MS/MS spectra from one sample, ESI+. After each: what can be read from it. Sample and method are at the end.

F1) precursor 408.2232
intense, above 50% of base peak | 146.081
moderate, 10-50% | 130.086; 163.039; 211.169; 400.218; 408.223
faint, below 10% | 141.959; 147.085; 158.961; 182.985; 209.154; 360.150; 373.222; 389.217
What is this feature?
Fragments with one fitting formula: 146.081 C6H12NO3+. Tentative formulas, best first: C18H34NO9+ (score 0.44, explains 54%). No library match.

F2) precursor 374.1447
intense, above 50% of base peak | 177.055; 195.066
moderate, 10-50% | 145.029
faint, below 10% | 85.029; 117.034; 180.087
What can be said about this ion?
[M+NH4]+ of C16H20O9; a weak lead is COc1cc(C=CC(=O)O)ccc1OC1OC(CO)C(O)C(O)C1O or something close to it. Class: Organooxygen compounds. Confidence 0.61.
Peak formulas, by exact mass: 195.066 C10H11O4+ loss of C6H13NO5; 177.055 C10H9O3+ loss of C6H15NO6; 145.029 C9H5O2+; 85.029 C4H5O2+
Possible structures for C16H20O9 [M+NH4]+ (probability): COc1cc(C=CC(=O)O)ccc1OC1OC(CO)C(O)C(O)C1O: 61%; Feruloyl Hexoside, COc1cc(C=CC(=O)OC2OC(CO)C(O)C(O)C2O)ccc1O: 12%; none of these: 27%

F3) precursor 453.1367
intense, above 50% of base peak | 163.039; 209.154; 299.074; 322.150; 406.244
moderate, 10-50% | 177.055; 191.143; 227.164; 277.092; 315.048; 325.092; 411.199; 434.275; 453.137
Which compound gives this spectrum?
Ion formula probably C19H26NaO11+.

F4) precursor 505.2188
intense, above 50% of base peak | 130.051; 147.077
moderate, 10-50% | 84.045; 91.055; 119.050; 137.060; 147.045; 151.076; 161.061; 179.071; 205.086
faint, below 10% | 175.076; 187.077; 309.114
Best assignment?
Fragments with one fitting formula: 147.077 C5H11N2O3+, 130.051 C5H8NO3+, 91.055 C7H7+, 84.045 C4H6NO+. Tentative formulas, best first: C25H33N2O9+ (score 0.31, explains 94%). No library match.

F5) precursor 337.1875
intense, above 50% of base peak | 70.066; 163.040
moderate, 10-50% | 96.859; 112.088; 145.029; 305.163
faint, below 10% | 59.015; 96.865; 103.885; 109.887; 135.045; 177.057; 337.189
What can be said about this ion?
Mass differences fit CH4O to 305.163. Tentative formulas, best first: C16H25N4O4+ (score 0.65, explains 74%). Top candidate: [M+H]+ of C16H24N4O4. Under C16H25N4O4+: main product ions: 305.163 C15H21N4O3+, 163.040 C9H7O3+, 145.029 C9H5O2+, 135.045 C8H7O2+, 112.088 C5H10N3+, 70.066 C4H8N+. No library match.

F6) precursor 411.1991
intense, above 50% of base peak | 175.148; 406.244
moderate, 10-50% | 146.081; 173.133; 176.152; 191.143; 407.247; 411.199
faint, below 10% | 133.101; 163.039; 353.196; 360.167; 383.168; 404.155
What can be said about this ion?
The ion is C19H32NaO8+. This scan alone may not settle the call. Some main peaks are unassigned, so the spectrum may be mixed.

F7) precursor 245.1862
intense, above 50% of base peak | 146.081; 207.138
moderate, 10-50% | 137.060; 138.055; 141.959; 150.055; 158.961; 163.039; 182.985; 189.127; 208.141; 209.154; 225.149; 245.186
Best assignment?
Fragments with one fitting formula: 146.081 C6H12NO3+. No confident formula. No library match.

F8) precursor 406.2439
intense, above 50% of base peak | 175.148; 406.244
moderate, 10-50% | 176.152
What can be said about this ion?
Ion formula probably C19H36NO8+. Another ion of the same compound would help confirm this. Confidence 0.85.
Peak formulas, by exact mass: 406.244 precursor; 175.148 C13H19+
